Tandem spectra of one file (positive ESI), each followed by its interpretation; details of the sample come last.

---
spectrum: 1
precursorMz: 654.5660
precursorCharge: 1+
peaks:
- [59.0612, 100]
- [67.0549, 20, "C5H7+"]
- [69.0707, 15, "C5H9+"]
- [81.0704, 35, "C6H9+"]
- [83.0864, 12, "C6H11+"]
- [88.1128, 18]
- [95.0860, 28, "C7H11+"]
- [97.1019, 12, "C7H13+"]
- [102.1281, 26]
- [107.0863, 9, "C8H11+"]
- [109.1014, 20, "C8H13+"]
- [121.1017, 13, "C9H13+"]
- [123.1175, 9, "C9H15+"]
- [279.2317, 34, "C18H31O2+"]
- [293.2479, 12, "C19H33O2+"]
- [297.2429, 10, "C18H33O3+"]
- [311.2551, 15]
- [337.0244, 10]
- [573.4871, 10, "C37H65O4+ (loss of C2H11NO2)"]
- [581.2430, 13]
- [591.4951, 19]
- [637.3058, 22]
-> Tentative composition C39H76NO6+. Retention 5.0 min.

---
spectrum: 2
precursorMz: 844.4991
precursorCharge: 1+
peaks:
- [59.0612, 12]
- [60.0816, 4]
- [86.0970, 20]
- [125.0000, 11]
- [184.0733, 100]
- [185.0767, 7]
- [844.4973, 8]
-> Low-mass fragments fit 86.0970 C5H12N+, 59.0612 C2H7N2+. Retention 4.7 min.

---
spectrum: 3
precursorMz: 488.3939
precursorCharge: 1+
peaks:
- [57.0707, 50, "C4H9+"]
- [67.0550, 5, "C5H7+"]
- [109.1015, 10, "C8H13+"]
- [127.1119, 44, "C8H15O+"]
- [327.2528, 100, "C19H35O4+"]
- [328.2561, 14]
-> Tentative composition C27H54NO6+. Retention 5.2 min.

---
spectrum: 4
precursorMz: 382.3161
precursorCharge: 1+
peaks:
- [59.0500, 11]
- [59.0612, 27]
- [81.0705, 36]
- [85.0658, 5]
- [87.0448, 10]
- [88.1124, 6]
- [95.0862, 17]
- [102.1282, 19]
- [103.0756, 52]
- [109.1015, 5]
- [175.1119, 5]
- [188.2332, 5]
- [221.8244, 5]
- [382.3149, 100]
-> Ranked ion formulas (unconfirmed): C20H40N5O2+ (score 0.29, explains 91%). Low-mass fragments fit 109.1015 C8H13+, 102.1282 C6H16N+, 95.0862 C7H11+, 88.1124 C5H14N+, 87.0448 C4H7O2+, 85.0658 C5H9O+, 81.0705 C6H9+, 59.0612 C2H7N2+, 59.0500 C3H7O+. Retention 4.9 min.

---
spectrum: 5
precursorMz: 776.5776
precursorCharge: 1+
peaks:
- [60.0815, 3]
- [86.0970, 17, "C5H12N+"]
- [124.9999, 9, "C2H6O4P+"]
- [184.0733, 100]
- [185.0769, 3]
- [758.5681, 10, "C42H81NO8P+ (loss of H2O)"]
- [776.5825, 3, "precursor"]
-> Ion C42H83NO9P+, likely [M+H]+ of C42H82NO9P; structure open. Likely class: Glycerophospholipids. Retention 4.8 min.

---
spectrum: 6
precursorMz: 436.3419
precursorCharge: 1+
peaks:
- [57.0707, 8, "C4H9+"]
- [71.0863, 16, "C5H11+"]
- [113.1329, 4]
- [149.0234, 100, "C8H5O3+"]
- [150.0267, 4]
- [167.0339, 17, "C8H7O4+"]
- [279.1592, 5, "C16H23O4+"]
-> Ion C26H46NO4+, likely [M+NH4]+ of C26H42O4; structure open. Retention 4.7 min.
Structure candidates for C26H42O4 [M+NH4]+, most likely first: 0.11 Dinonyl phthalate, CCCCCCCCCOC(=O)c1ccccc1C(=O)OCCCCCCCCC; 0.05 Octyl decyl phthalate, CCCCCCCCCCOC(=O)c1ccccc1C(=O)OCCCCCCCC; 0.04 1-O-heptyl 2-O-undecyl benzene-1,2-dicarboxylate, CCCCCCCCCCCOC(=O)c1ccccc1C(=O)OCCCCCCC; 0.03 bis(2-ethylheptyl) benzene-1,2-dicarboxylate, CCCCCC(CC)COC(=O)c1ccccc1C(=O)OCC(CC)CCCCC; 0.77 not listed

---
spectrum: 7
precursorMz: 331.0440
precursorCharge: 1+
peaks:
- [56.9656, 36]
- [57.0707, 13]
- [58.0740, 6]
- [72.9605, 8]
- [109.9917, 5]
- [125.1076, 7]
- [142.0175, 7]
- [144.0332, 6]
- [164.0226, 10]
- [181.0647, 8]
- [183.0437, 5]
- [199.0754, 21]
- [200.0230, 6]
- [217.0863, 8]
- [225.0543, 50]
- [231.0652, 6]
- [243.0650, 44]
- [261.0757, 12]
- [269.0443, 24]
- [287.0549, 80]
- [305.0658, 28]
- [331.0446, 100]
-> Precursor loses CO2 to 287.0549. Low-mass fragments fit 125.1076 C7H13N2+, 57.0707 C4H9+. Retention 4.6 min.

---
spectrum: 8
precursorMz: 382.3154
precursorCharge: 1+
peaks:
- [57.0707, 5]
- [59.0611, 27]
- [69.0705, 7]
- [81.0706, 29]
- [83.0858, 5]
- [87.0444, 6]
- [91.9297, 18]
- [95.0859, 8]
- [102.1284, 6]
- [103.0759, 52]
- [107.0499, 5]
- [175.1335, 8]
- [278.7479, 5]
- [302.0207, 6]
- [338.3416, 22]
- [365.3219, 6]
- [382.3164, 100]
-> Low-mass fragments fit 107.0499 C7H7O+, 103.0759 C5H11O2+, 102.1284 C6H16N+, 95.0859 C7H11+, 87.0444 C4H7O2+, 83.0858 C6H11+, 81.0706 C6H9+, 69.0705 C5H9+, 59.0611 C2H7N2+, 57.0707 C4H9+. Retention 4.8 min.

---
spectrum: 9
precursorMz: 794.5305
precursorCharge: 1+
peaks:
- [59.0614, 7]
- [60.0817, 5, "C3H10N+"]
- [86.0970, 33, "C5H12N+"]
- [125.0006, 8]
- [146.9823, 9, "C2H5NaO4P+"]
- [184.0734, 100]
- [185.0769, 9]
- [611.4642, 55]
- [612.4667, 11]
- [735.4587, 21, "C39H69NaO9P+ (loss of C3H9N)"]
- [736.4575, 9, "C38H68NNaO9P+ (loss of C4H10)"]
- [794.5281, 29, "precursor"]
-> Tentative composition C42H78NNaO9P+. This scan alone may not settle the call. Retention 4.6 min.

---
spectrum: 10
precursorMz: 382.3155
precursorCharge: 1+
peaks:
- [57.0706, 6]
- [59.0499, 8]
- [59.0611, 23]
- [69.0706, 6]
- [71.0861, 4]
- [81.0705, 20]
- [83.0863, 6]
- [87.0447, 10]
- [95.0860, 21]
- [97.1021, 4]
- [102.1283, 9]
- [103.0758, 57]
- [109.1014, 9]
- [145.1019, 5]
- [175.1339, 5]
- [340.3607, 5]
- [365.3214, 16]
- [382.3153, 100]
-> Low-mass fragments fit 145.1019 C11H13+, 109.1014 C8H13+, 103.0758 C5H11O2+, 102.1283 C6H16N+, 97.1021 C7H13+, 95.0860 C7H11+, 87.0447 C4H7O2+, 83.0863 C6H11+, 81.0705 C6H9+, 71.0861 C5H11+, 69.0706 C5H9+, 59.0611 C2H7N2+, 59.0499 C3H7O+, 57.0706 C4H9+. Retention 5.2 min.

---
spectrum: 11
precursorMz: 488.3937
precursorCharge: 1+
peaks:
- [57.0707, 50, "C4H9+"]
- [67.0550, 5, "C5H7+"]
- [109.1016, 10, "C8H13+"]
- [127.1119, 39, "C8H15O+"]
- [327.2528, 100, "C19H35O4+"]
- [328.2551, 7]
-> Tentative composition C27H54NO6+. Retention 4.7 min.

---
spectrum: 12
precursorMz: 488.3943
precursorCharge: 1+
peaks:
- [57.0707, 49, "C4H9+"]
- [67.0550, 5, "C5H7+"]
- [109.1015, 12, "C8H13+"]
- [127.1118, 44, "C8H15O+"]
- [327.2526, 100, "C19H35O4+"]
- [328.2558, 13]
-> Tentative composition C27H54NO6+. Retention 4.9 min.

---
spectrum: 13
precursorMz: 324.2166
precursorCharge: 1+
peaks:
- [149.0233, 100, "C8H5O3+"]
- [150.0268, 5]
- [205.0858, 14]
-> [M+NH4]+ of C18H26O4; a weak lead is 2-O-(3-methylbutyl) 1-O-pentyl benzene-1,2-dicarboxylate, CCCCCOC(=O)c1ccccc1C(=O)OCCC(C)C or something close to it. Retention 4.6 min.

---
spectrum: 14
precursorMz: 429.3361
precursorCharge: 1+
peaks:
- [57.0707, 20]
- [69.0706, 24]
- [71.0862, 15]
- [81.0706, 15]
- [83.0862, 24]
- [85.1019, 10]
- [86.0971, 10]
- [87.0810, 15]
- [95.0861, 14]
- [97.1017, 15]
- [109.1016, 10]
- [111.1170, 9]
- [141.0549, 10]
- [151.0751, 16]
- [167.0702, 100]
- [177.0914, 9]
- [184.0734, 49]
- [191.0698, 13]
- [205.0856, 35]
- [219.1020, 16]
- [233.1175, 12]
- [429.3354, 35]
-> Low-mass fragments fit 111.1170 C8H15+, 109.1016 C8H13+, 97.1017 C7H13+, 95.0861 C7H11+, 87.0810 C5H11O+, 86.0971 C5H12N+, 85.1019 C6H13+, 83.0862 C6H11+, 81.0706 C6H9+, 71.0862 C5H11+, 69.0706 C5H9+, 57.0707 C4H9+. Retention 5.0 min.

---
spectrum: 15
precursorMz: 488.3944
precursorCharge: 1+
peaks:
- [57.0707, 50, "C4H9+"]
- [67.0550, 6, "C5H7+"]
- [109.1016, 11, "C8H13+"]
- [127.1119, 43, "C8H15O+"]
- [327.2528, 100, "C19H35O4+"]
- [328.2562, 15]
-> Tentative composition C27H54NO6+. Retention 5.0 min.

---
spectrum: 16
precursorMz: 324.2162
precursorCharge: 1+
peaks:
- [149.0233, 100, "C8H5O3+"]
- [150.0275, 5]
- [205.0860, 16]
-> [M+NH4]+ of C18H26O4; a weak lead is 2-O-(3-methylbutyl) 1-O-pentyl benzene-1,2-dicarboxylate, CCCCCOC(=O)c1ccccc1C(=O)OCCC(C)C or something close to it. Retention 5.2 min.

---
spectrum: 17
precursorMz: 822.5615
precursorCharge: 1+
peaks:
- [60.0816, 4, "C3H10N+"]
- [86.0970, 24, "C5H12N+"]
- [125.0000, 11, "C2H6O4P+"]
- [184.0733, 100]
- [185.0768, 3]
- [353.0264, 9]
- [804.5530, 11, "C46H79NO8P+ (loss of H2O)"]
- [805.5587, 3]
- [822.5634, 4, "precursor"]
-> Ion C46H81NO9P+, likely [M+H]+ of C46H80NO9P; structure open. Likely class: Glycerophospholipids. Retention 4.7 min.

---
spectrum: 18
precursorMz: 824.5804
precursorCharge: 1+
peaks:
- [60.0816, 4, "C3H10N+"]
- [86.0970, 20, "C5H12N+"]
- [125.0000, 10]
- [184.0733, 100]
- [185.0766, 4]
- [806.5731, 4]
- [824.5768, 8, "precursor"]
-> Tentative composition C44H84NNaO9P+. This ion alone may not settle the call. Retention 5.0 min.

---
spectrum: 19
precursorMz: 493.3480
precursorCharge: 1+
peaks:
- [57.0707, 20, "C4H9+"]
- [58.0740, 1]
- [59.0611, 4]
- [67.0549, 4, "C5H7+"]
- [71.0863, 4, "C5H11+"]
- [85.1018, 2, "C6H13+"]
- [102.1282, 9]
- [109.1016, 5, "C8H13+"]
- [127.1118, 20, "C8H15O+"]
- [128.1155, 1]
- [149.0232, 3, "C8H5O3+"]
- [150.0267, 1]
- [205.1589, 1, "C14H21O+"]
- [206.1620, 1]
- [210.0060, 1]
- [228.7795, 1]
- [272.9789, 1]
- [327.2529, 16]
- [328.2578, 2]
- [349.2344, 14, "C19H34NaO4+"]
- [350.2379, 1]
- [493.3495, 100, "precursor"]
-> Tentative composition C27H50NaO6+. Retention 4.8 min.

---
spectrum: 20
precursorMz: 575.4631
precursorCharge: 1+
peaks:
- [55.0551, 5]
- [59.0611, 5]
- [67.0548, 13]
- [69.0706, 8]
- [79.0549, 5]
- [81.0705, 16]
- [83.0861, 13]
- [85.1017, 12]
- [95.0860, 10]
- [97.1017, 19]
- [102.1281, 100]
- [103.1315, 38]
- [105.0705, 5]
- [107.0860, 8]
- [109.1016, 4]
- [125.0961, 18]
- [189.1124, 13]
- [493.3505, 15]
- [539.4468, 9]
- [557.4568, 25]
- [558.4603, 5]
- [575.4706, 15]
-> Tentative composition C36H63O5+. The call may need more than this one scan. Retention 4.7 min.

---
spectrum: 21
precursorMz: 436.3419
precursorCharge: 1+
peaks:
- [57.0707, 8, "C4H9+"]
- [71.0862, 16, "C5H11+"]
- [149.0233, 100, "C8H5O3+"]
- [150.0265, 5]
- [167.0338, 15, "C8H7O4+"]
- [279.1583, 4]
-> Ion C26H46NO4+, likely [M+NH4]+ of C26H42O4; structure open. Retention 5.0 min.
Structure candidates for C26H42O4 [M+NH4]+, most likely first: 0.11 Dinonyl phthalate, CCCCCCCCCOC(=O)c1ccccc1C(=O)OCCCCCCCCC; 0.05 Octyl decyl phthalate, CCCCCCCCCCOC(=O)c1ccccc1C(=O)OCCCCCCCC; 0.04 1-O-heptyl 2-O-undecyl benzene-1,2-dicarboxylate, CCCCCCCCCCCOC(=O)c1ccccc1C(=O)OCCCCCCC; 0.03 bis(2-ethylheptyl) benzene-1,2-dicarboxylate, CCCCCC(CC)COC(=O)c1ccccc1C(=O)OCC(CC)CCCCC; 0.77 not listed

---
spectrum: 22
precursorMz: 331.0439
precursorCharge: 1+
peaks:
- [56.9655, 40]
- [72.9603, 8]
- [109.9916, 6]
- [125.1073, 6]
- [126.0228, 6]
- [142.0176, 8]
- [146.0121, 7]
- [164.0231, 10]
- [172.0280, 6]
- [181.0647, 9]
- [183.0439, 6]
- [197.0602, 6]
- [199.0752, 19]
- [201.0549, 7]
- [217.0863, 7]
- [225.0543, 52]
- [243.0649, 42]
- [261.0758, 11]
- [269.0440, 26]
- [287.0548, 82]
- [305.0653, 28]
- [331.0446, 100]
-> Precursor loses CO2 to 287.0548. Low-mass fragments fit 125.1073 C7H13N2+. Retention 4.8 min.

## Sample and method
Organism: Homo sapiens
Study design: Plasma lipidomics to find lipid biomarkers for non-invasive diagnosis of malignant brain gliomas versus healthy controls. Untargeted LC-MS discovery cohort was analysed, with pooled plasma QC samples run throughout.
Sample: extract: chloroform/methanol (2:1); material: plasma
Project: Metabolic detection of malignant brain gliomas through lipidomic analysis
Keywords: Malignant brain gliomas, Lipidomics
Accession: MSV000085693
